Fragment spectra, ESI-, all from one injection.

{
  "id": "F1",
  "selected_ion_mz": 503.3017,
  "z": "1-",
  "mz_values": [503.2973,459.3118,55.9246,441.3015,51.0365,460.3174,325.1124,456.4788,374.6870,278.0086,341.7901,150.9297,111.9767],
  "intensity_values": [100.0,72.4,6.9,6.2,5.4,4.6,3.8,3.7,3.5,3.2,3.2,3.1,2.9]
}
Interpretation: Neutral losses: CO2 to 459.3118. Ranked ion formulas (unconfirmed): C29H43O7- (36% of fragment height). If right, neutral C29H44O7, [M-H]-. Assuming C29H43O7-: assigned ions: 459.3118 C28H43O5-, 441.3015 C28H41O4-. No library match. tR 11.5 min. Collision energy 30.

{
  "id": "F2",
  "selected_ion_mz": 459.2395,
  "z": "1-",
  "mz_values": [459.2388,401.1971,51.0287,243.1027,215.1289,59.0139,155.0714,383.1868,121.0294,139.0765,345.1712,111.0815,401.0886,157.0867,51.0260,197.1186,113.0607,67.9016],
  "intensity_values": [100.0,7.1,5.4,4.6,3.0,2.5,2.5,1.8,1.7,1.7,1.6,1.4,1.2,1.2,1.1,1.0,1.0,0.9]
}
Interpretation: C26H35O7-; most likely C26H36O7 as [M-H]-. No structure assigned. Confidence 0.81. tR 11.5 min. Collision energy 30.
Peak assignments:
  59.0139 = C2H3O2-
  111.0815 = C7H11O-
  113.0607 = C6H9O2-
  121.0294 = C7H5O2-
  139.0765 = C8H11O2-
  155.0714 = C8H11O3-
  157.0867 = C8H13O3-
  197.1186 = C11H17O3-
  215.1289 = C11H19O4-
  243.1027 = C15H15O3-
  345.1712 = C20H25O5-
  383.1868 = C23H27O5-
  401.1971 = C23H29O6-
  459.2388 = C26H35O7- precursor

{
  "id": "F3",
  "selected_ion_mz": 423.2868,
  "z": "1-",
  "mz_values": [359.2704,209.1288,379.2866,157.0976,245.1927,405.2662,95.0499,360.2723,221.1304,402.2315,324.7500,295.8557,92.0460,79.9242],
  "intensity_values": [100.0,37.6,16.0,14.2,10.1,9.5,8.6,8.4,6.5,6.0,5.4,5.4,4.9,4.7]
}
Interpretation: Neutral losses: CH2O2 + H2O to 359.2704. Ranked ion formulas (unconfirmed): C23H39N2O5- (46% of fragment height). Assuming C23H39N2O5-: fragments: 359.2704 C22H35N2O2-, 209.1288 C11H17N2O2-, 157.0976 C7H13N2O2-, 95.0499 C6H7O-. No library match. tR 11.6 min. Collision energy 30.

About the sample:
Mass spectrometer: Thermo Scientific Q Exactive Plus
